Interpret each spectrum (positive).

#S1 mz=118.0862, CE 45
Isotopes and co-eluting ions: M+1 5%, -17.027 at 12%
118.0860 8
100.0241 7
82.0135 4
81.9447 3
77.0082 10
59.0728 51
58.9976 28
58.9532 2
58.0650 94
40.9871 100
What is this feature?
Composition C5H12NO2+; not identified further. Likely class: Carboxylic acids and derivatives. (p = 0.96). Eluted at 0.9 min.
Annotated peaks: 118.0860 C5H12NO2+ (precursor); 58.0650 C3H8N+ (C2H4O2 lost)

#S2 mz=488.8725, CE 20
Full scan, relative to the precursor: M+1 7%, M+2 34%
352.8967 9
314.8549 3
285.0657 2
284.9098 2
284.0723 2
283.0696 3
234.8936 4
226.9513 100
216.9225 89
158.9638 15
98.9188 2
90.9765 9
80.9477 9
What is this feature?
Likely inorganic or metal-containing ion. (p = 0.80). Eluted at 1.1 min.

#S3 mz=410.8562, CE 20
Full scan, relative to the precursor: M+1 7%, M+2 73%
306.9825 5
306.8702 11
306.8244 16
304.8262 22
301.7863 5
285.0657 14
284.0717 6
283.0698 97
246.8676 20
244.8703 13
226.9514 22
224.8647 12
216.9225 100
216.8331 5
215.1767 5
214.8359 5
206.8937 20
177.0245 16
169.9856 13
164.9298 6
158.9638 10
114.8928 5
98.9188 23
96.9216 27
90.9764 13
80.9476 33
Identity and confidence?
Likely inorganic or metal-containing ion. (p = 0.65). Eluted at 1.1 min.

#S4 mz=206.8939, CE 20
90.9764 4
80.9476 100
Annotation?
Probably not a sample metabolite as such: salt cluster ion, CHO2Cl2Na4+. (p = 0.97). Eluted at 1.1 min.

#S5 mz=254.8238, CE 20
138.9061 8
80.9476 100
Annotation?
Probably not a sample metabolite as such: salt cluster ion, Cl4Na5+. A better scan would help confirm this. (p = 0.94). Eluted at 1.2 min.

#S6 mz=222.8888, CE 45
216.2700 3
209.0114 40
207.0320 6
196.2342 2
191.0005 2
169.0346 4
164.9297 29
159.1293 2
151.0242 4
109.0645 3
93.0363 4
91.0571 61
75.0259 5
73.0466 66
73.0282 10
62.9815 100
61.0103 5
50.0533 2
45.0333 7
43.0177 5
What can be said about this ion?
No formula scored well. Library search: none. Eluted at 1.2 min.

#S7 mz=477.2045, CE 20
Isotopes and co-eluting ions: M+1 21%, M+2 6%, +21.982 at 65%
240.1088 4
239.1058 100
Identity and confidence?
Composition C16H37N4O8S2+; not identified further. Likely class: Diazinanes. (p = 0.96). Eluted at 1.2 min.

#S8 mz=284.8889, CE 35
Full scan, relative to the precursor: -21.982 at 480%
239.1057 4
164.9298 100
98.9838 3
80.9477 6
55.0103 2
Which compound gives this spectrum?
Likely inorganic or metal-containing ion. (p = 0.65). Eluted at 1.4 min.

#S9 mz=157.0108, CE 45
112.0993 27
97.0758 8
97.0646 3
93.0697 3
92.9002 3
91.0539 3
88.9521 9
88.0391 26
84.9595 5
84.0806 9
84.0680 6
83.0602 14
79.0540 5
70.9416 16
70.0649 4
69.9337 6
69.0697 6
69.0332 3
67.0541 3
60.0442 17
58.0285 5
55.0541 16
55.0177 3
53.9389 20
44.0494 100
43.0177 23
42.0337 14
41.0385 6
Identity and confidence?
Low-mass fragments fit 43.0177 C2H3O+. No formula scored well. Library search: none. The spectrum may be mixed. Eluted at 1.5 min.

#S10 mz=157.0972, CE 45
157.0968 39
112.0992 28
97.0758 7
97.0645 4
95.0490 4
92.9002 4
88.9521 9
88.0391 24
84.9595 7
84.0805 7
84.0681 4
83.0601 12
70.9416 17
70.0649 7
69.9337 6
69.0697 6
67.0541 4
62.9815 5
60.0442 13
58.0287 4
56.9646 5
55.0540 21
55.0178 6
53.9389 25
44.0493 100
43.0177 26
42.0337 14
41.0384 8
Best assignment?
Likely formula C7H12N2O2 ([M+H]+, ion C7H13N2O2+). (p = 0.82) The spectrum may be mixed. Eluted at 1.5 min.
Chance of each structure for C7H12N2O2 [M+H]+: 2-propyl-4,5-dihydro-1H-imidazole-5-carboxylic acid, CCCC1=NCC(C(=O)O)N1, p=0.07; 2-propan-2-yl-4,5-dihydro-1H-imidazole-5-carboxylic acid, CC(C)C1=NCC(C(=O)O)N1, p=0.03; none of these, p=0.90
Annotated peaks: 157.0968 C7H13N2O2+ (precursor); 97.0758 C5H9N2+ (C2H4O2 lost); 97.0645 C6H9O+ (CH4N2O lost); 88.0391 C3H6NO2+ (C4H7N lost); 84.0805 C5H10N+ (C2H3NO2 lost); 83.0601 C4H7N2+ (C3H6O2 lost); 70.0649 C4H8N+ (C3H5NO2 lost); 69.0697 C5H9+ (C2H4N2O2 lost); 67.0541 C5H7+ (C2H6N2O2 lost); 60.0442 C2H6NO+ (C5H7NO lost); 55.0540 C4H7+; 55.0178 C3H3O+; 44.0493 C2H6N+; 43.0177 C2H3O+; 42.0337 C2H4N+; 41.0384 C3H5+

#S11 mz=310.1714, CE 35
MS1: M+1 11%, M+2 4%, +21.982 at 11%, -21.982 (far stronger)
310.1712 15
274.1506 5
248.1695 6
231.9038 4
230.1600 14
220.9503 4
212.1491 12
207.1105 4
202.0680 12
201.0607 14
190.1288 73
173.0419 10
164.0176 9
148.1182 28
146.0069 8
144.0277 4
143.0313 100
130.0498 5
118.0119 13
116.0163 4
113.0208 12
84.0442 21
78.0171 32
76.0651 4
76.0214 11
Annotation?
Neutral losses: C6H10O5 to 148.1182. Low-mass fragments fit 84.0442 C4H6NO+. Often a marker: 84.0442 (glutamate or glutamine fragment); isomers are possible. No formula scored well. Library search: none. Eluted at 1.7 min.

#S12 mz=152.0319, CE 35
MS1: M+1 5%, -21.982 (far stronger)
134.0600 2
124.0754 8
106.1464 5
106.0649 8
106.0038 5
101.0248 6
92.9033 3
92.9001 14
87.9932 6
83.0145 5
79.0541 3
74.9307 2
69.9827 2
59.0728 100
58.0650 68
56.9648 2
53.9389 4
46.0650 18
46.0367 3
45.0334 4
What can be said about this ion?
Composition C5H7NNaO3+; not identified further. Another ion of the same compound would help confirm this. Much of the strong signal is not assigned to this ion. Eluted at 2.0 min.

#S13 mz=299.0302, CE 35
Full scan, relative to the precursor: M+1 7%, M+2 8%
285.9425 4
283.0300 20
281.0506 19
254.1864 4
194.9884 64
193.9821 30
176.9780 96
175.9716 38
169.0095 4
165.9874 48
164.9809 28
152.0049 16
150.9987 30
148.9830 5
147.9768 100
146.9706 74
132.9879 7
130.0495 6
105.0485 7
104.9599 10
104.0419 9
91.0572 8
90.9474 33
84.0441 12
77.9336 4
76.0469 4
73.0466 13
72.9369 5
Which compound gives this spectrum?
Low-mass fragments fit 84.0441 C4H6NO+. No formula scored well. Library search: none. Eluted at 2.2 min.

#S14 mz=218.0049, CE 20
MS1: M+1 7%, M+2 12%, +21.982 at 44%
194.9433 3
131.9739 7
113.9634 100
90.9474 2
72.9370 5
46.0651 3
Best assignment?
Likely inorganic or metal-containing ion. (p = 0.80). Eluted at 2.3 min.

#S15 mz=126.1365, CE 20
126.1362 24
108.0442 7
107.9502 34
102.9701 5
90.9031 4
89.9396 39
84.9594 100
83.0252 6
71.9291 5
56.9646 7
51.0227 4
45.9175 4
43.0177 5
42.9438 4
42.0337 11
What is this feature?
No formula scored well. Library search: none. The spectrum may be mixed. Eluted at 2.5 min.

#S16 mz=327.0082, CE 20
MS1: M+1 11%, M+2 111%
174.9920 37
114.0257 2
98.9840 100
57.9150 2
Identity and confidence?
Tentatively Tris(1-chloro-2-propyl)phosphate, CC(CCl)OP(=O)(OC(C)CCl)OC(C)CCl or a related isomer (C9H18Cl3O4P, [M+H]+). Likely class: Organic phosphoric acids and derivatives. (p = 0.53). Eluted at 3.7 min.
Chance of each structure for C9H18Cl3O4P [M+H]+: Tris(1-chloro-2-propyl)phosphate, CC(CCl)OP(=O)(OC(C)CCl)OC(C)CCl, p=0.38; Tris(2-chloropropyl) phosphate, CC(Cl)COP(=O)(OCC(C)Cl)OCC(C)Cl, p=0.19; none of these, p=0.43

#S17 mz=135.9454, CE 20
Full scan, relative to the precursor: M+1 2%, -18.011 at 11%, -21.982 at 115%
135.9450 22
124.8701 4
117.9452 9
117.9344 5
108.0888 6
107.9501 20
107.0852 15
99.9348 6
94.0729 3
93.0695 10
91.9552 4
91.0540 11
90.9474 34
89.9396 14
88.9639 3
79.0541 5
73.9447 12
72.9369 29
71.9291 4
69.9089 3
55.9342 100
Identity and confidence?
Likely inorganic or metal-containing ion. (p = 0.80). Eluted at 4.1 min.

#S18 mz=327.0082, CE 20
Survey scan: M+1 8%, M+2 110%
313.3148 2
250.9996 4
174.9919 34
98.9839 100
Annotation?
Tentative composition C9H19Cl3O4P+. (p = 0.80). Eluted at 4.5 min.
Chance of each structure for C9H18Cl3O4P [M+H]+: Tris(2-chloropropyl) phosphate, CC(Cl)COP(=O)(OCC(C)Cl)OCC(C)Cl, p=0.19; Tris(1-chloro-2-propyl)phosphate, CC(CCl)OP(=O)(OC(C)CCl)OC(C)CCl, p=0.17; bis(1-chloropropan-2-yl) 2-chloropropyl phosphate, CC(Cl)COP(=O)(OC(C)CCl)OC(C)CCl, p=0.06; 1-chloropropan-2-yl bis(2-chloropropyl) phosphate, CC(Cl)COP(=O)(OCC(C)Cl)OC(C)CCl, p=0.04; Tris(3-chloropropyl) phosphate, O=P(OCCCCl)(OCCCCl)OCCCCl, p=0.04; none of these, p=0.50

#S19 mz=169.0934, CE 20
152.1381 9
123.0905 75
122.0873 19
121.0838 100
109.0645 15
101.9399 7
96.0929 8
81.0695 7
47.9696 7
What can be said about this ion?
No formula scored well. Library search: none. The spectrum may be mixed. Eluted at 5.2 min.

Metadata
Source: Homo sapiens
MS platform: Thermo Orbitrap Fusion Lumos Tribrid
Study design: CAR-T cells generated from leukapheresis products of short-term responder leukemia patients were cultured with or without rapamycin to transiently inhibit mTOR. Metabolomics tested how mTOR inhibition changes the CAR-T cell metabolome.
Run details: treatment: untreated control; health: leukemia, short-term responder to CD19 CAR T therapy; material: CAR-T cells; method: reversed-phase positive mode; outcome: Short term responders
Dataset: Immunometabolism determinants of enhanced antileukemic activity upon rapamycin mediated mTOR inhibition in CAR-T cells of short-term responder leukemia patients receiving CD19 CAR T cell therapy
